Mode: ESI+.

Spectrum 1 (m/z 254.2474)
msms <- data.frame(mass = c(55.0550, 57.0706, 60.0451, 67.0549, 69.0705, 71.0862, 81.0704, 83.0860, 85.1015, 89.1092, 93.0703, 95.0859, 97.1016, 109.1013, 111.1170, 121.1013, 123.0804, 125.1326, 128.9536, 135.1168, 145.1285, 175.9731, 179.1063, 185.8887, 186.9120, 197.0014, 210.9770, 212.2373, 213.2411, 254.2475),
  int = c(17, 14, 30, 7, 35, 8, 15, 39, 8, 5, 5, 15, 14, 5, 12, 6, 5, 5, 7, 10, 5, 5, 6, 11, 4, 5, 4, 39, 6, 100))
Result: Likely formula C16H31NO ([M+H]+, ion C16H32NO+). (p = 0.86). Retention time: 413 s.
Chance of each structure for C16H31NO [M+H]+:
N-[(E)-tetradec-2-enyl]acetamide, CCCCCCCCCCCC=CCNC(C)=O (11%)
none of these (89%)
Fragment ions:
55.0550 C4H7+ loss of C12H25NO
57.0706 C4H9+ loss of C12H23NO
60.0451 C2H6NO+ loss of C14H26
67.0549 C5H7+ loss of C11H25NO
69.0705 C5H9+ loss of C11H23NO
71.0862 C5H11+ loss of C11H21NO
81.0704 C6H9+ loss of C10H23NO
83.0860 C6H11+ loss of C10H21NO
85.1015 C6H13+ loss of C10H19NO
93.0703 C7H9+ loss of C9H23NO
95.0859 C7H11+ loss of C9H21NO
97.1016 C7H13+ loss of C9H19NO
109.1013 C8H13+ loss of C8H19NO
111.1170 C8H15+ loss of C8H17NO
121.1013 C9H13+ loss of C7H19NO
123.0804 C8H11O+ loss of C8H21N
125.1326 C9H17+ loss of C7H15NO
135.1168 C10H15+ loss of C6H17NO
212.2373 C14H30N+ loss of C2H2O
254.2475 C16H32NO+ (precursor)

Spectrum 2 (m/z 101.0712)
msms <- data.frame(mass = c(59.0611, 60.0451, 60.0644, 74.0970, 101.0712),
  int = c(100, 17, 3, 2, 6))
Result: Likely formula C4H8N2O ([M+H]+, ion C4H9N2O+). Likely class: Carboxylic acids and derivatives. (p = 0.82). Retention time: 408 s.
Chance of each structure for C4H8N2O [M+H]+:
N-(1-aminoethylidene)acetamide, CC(=O)N=C(C)N (20%)
N-(methyliminomethyl)acetamide, CN=CNC(C)=O (5%)
none of these (75%)
Fragment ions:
59.0611 C2H7N2+ loss of C2H2O
60.0451 C2H6NO+ loss of C2H3N
101.0712 C4H9N2O+ (precursor)

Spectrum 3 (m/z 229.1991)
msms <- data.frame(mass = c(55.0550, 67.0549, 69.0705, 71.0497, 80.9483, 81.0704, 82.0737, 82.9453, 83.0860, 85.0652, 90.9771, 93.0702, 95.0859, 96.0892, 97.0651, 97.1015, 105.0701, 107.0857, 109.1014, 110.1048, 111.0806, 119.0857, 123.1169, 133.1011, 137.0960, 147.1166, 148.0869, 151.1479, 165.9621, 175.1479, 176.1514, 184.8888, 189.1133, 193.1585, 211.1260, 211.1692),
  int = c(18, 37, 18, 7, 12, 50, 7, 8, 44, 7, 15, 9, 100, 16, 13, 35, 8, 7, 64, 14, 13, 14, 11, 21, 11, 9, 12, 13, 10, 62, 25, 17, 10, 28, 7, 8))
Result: Ion formula C13H26NO2+; adduct and structure open. The selected precursor is its M+1 isotope peak. (p = 0.98). Retention time: 410 s.

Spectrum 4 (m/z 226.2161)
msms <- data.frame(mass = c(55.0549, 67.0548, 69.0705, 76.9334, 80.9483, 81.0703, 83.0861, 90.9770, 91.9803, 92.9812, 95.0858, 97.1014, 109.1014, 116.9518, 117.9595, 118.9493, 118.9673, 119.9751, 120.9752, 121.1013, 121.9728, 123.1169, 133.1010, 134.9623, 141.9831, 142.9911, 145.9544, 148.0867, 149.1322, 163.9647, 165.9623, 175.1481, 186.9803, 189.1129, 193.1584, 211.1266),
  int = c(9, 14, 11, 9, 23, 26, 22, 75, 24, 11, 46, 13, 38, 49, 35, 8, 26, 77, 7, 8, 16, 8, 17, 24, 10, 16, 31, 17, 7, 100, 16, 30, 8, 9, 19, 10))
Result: Ion formula C14H28NO+; adduct and structure open. This scan alone may not settle the call. Much of the strong signal is not assigned to this ion. Retention time: 420 s.

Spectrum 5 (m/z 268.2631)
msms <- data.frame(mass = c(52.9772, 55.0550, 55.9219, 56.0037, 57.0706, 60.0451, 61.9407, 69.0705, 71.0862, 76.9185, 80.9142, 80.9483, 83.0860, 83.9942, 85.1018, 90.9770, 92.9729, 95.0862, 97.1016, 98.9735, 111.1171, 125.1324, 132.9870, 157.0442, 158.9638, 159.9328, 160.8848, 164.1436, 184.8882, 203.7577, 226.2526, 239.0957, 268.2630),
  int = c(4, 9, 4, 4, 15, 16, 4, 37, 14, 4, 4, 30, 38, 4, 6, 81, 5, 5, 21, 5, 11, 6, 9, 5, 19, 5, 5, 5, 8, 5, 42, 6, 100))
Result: Tentative composition C17H34NO+. (p = 0.80). Retention time: 407 s.
Chance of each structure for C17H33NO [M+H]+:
N-[(E)-pentadec-2-enyl]acetamide, CCCCCCCCCCCCC=CCNC(C)=O (37%)
none of these (63%)
Fragment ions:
55.0550 C4H7+
57.0706 C4H9+
60.0451 C2H6NO+
69.0705 C5H9+ loss of C12H25NO
71.0862 C5H11+ loss of C12H23NO
83.0860 C6H11+ loss of C11H23NO
85.1018 C6H13+ loss of C11H21NO
95.0862 C7H11+ loss of C10H23NO
97.1016 C7H13+ loss of C10H21NO
111.1171 C8H15+ loss of C9H19NO
125.1324 C9H17+ loss of C8H17NO
226.2526 C15H32N+ loss of C2H2O
268.2630 C17H34NO+ (precursor)

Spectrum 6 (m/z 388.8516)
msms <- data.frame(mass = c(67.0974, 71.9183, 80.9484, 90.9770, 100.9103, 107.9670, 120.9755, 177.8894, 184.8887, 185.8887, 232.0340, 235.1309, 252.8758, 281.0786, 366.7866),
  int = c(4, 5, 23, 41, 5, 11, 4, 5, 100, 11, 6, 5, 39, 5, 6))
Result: Reads as inorganic or metal-containing ion. (p = 0.80). Retention time: 420 s.

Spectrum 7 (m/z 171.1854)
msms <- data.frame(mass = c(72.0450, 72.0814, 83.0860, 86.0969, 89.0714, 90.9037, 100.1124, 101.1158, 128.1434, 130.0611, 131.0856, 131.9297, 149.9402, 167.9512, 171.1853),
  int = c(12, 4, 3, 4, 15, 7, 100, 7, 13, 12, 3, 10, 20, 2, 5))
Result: Likely formula C10H22N2 ([M+H]+, ion C10H23N2+). (p = 0.89). Retention time: 415 s.
Fragment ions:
72.0814 C4H10N+ loss of C6H13N
100.1124 C6H14N+ loss of C4H9N
128.1434 C8H18N+ loss of C2H5N
171.1853 C10H23N2+ (precursor)

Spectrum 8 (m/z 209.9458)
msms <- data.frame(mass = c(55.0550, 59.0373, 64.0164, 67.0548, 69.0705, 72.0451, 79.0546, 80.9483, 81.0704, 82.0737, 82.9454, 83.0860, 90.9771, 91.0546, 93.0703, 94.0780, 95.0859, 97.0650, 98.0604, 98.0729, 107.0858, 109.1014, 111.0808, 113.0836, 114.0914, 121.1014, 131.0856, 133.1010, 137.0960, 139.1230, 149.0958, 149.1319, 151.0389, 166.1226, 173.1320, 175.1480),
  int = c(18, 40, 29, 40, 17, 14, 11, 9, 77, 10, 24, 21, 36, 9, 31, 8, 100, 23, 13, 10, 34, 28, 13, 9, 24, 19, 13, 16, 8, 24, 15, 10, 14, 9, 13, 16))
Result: No confident match or formula. Retention time: 410 s.

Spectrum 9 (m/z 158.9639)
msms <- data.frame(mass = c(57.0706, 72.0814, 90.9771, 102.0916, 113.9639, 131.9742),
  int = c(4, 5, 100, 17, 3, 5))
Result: Reads as inorganic or metal-containing ion. (p = 0.80). Retention time: 414 s.

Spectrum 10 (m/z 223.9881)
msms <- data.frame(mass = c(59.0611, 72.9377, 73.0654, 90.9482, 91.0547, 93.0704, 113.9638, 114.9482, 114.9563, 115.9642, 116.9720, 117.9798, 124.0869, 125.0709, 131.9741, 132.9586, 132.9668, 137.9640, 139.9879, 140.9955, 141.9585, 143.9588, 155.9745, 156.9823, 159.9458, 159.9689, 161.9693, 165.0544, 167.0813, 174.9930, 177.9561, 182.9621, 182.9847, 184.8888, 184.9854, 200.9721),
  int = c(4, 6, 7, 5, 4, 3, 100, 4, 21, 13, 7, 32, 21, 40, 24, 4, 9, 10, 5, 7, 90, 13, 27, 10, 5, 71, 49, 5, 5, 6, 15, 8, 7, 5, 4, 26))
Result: Reads as inorganic or metal-containing ion. (p = 0.80). Retention time: 409 s.

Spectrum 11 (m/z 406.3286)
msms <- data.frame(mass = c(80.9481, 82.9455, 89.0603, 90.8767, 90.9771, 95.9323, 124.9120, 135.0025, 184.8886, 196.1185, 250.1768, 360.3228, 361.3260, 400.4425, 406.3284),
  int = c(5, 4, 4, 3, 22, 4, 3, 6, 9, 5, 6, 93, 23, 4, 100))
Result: Likely formula C23H45NO3 ([M+Na]+, ion C23H45NNaO3+). Another ion of the same compound would help confirm this. (p = 0.89). Retention time: 419 s.
Fragment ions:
250.1768 C13H25NNaO2+ loss of C10H20O
360.3228 C22H43NNaO+ loss of CH2O2
406.3284 C23H45NNaO3+ (precursor)

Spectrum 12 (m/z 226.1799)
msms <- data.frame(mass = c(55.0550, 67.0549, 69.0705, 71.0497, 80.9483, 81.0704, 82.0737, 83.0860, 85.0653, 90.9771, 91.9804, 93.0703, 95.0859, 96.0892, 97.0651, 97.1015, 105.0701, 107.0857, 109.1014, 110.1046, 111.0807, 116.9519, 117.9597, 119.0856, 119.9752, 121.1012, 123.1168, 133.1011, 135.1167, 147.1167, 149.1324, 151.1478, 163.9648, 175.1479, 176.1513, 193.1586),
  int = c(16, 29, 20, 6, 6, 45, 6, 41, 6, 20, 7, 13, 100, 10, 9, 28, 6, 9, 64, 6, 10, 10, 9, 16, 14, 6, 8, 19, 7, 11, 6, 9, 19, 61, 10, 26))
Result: Tentative composition C13H24NO2+. (p = 0.85). Retention time: 410 s.
Fragment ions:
55.0550 C4H7+ loss of C9H17NO2
67.0549 C5H7+ loss of C8H17NO2
69.0705 C5H9+ loss of C8H15NO2
71.0497 C4H7O+ loss of C9H17NO
81.0704 C6H9+ loss of C7H15NO2
83.0860 C6H11+ loss of C7H13NO2
85.0653 C5H9O+ loss of C8H15NO
93.0703 C7H9+ loss of C6H15NO2
95.0859 C7H11+ loss of C6H13NO2
97.0651 C6H9O+ loss of C7H15NO
97.1015 C7H13+ loss of C6H11NO2
105.0701 C8H9+ loss of C5H15NO2
107.0857 C8H11+ loss of C5H13NO2
109.1014 C8H13+ loss of C5H11NO2
111.0807 C7H11O+ loss of C6H13NO
119.0856 C9H11+ loss of C4H13NO2
121.1012 C9H13+ loss of C4H11NO2
123.1168 C9H15+ loss of C4H9NO2
133.1011 C10H13+ loss of C3H11NO2
135.1167 C10H15+ loss of C3H9NO2
147.1167 C11H15+ loss of C2H9NO2
149.1324 C11H17+ loss of C2H7NO2
151.1478 C11H19+ loss of C2H5NO2

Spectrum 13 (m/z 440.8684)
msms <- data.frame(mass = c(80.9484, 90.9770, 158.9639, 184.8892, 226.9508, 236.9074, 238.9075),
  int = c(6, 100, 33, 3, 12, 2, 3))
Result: Reads as inorganic or metal-containing ion. (p = 0.80). Retention time: 416 s.

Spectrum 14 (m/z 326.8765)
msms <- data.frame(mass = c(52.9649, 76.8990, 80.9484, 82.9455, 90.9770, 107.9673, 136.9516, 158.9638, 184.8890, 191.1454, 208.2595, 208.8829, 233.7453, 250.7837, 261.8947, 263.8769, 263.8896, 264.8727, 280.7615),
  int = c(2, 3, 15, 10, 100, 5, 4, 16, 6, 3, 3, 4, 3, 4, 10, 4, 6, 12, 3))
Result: Reads as inorganic or metal-containing ion. (p = 0.80). Retention time: 419 s.

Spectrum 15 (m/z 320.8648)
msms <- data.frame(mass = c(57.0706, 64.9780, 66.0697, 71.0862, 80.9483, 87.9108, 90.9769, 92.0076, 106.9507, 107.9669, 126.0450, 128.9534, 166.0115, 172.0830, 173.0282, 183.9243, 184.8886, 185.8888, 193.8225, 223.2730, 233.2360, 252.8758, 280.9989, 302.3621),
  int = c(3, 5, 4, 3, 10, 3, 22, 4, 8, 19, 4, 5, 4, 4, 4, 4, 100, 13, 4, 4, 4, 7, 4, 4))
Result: Reads as inorganic or metal-containing ion. (p = 0.80). Retention time: 407 s.

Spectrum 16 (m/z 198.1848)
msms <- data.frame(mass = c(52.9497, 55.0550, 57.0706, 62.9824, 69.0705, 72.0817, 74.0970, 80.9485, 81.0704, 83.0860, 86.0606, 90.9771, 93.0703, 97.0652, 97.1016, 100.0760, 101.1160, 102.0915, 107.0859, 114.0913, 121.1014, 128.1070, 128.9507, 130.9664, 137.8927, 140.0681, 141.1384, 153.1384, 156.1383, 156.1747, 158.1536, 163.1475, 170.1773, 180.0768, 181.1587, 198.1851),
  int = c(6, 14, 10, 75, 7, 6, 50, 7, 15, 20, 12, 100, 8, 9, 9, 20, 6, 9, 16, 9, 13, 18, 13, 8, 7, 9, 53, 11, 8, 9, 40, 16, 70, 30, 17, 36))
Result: Tentative composition C12H24NO+. Much of the strong signal is not assigned to this ion. Retention time: 415 s.

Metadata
Sample origin: Homo sapiens
MS platform: Q Exactive
Material: blood plasma
Project: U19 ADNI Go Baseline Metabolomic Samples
Tags: plasma
Repository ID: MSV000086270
